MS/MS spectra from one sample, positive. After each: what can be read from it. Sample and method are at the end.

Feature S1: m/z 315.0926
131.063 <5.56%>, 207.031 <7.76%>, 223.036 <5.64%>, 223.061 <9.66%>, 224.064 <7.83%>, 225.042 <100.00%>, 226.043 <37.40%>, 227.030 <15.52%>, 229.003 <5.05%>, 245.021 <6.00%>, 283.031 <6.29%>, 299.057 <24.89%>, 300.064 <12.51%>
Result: Reads as siloxane background ion. tR 516 s.

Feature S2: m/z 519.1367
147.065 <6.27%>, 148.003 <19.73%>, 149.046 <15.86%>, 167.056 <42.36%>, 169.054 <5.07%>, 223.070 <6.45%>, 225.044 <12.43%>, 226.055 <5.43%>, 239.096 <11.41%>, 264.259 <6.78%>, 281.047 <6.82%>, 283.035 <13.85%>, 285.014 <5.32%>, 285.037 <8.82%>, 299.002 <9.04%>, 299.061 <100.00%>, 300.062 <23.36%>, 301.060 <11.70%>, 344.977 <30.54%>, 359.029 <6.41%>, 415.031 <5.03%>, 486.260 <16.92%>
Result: Reads as siloxane background ion. tR 521 s.

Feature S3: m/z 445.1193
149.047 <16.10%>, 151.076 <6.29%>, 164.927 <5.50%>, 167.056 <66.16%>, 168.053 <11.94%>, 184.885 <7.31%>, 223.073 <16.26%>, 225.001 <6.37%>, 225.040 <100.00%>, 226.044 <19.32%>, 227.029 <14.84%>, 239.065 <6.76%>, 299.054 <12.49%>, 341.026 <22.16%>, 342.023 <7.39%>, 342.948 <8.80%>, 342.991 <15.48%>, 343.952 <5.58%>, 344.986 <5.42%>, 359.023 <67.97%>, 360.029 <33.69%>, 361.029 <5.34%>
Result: Reads as siloxane background ion. tR 521 s.

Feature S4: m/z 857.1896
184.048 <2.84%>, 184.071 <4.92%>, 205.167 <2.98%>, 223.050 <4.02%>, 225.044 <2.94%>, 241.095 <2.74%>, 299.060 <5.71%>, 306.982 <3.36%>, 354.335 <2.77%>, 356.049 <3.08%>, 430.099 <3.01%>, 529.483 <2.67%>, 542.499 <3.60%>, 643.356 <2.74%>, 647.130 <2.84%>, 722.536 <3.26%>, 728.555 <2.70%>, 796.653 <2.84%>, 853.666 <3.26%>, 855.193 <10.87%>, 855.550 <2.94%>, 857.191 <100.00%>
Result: Reads as siloxane background ion. A better scan would help confirm this. tR 522 s.

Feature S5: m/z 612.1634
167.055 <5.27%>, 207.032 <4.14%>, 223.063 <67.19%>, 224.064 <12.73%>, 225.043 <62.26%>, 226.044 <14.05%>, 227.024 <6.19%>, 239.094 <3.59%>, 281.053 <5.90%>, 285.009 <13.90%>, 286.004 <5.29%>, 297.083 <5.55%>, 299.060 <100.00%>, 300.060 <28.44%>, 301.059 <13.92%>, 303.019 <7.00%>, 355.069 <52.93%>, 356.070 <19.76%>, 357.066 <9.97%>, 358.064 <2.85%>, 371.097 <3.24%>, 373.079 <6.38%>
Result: Reads as siloxane background ion. tR 524 s.

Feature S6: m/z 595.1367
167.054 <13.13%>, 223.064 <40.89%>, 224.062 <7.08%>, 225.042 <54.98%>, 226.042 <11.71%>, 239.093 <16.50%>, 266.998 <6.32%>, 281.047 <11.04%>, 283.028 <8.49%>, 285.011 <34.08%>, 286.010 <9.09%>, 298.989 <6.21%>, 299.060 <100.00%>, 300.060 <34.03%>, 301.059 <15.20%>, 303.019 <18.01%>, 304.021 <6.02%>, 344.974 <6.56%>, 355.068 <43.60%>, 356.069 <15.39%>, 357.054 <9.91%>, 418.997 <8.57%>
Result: Reads as siloxane background ion. tR 524 s.

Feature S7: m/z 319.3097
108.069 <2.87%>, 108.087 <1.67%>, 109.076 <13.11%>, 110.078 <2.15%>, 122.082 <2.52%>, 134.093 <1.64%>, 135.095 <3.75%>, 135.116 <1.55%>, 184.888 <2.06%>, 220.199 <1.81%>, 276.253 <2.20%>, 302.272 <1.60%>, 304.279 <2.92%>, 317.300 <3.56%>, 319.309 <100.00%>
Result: Best ion formula, uncertain: C21H39N2+. A better scan would help confirm this. tR 525 s.

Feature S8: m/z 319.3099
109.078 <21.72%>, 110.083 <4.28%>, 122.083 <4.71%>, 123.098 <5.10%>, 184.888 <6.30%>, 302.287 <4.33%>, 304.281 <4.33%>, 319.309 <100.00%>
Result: Best ion formula, uncertain: C21H39N2+. A better scan would help confirm this. tR 527 s.

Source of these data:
Source given for the study: animalia
MS platform: maXis
Preparation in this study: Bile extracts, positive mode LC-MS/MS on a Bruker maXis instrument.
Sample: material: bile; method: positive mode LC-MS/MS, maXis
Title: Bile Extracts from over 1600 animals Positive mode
Tags: Bile Acids, Animals, Bile Salts
Repository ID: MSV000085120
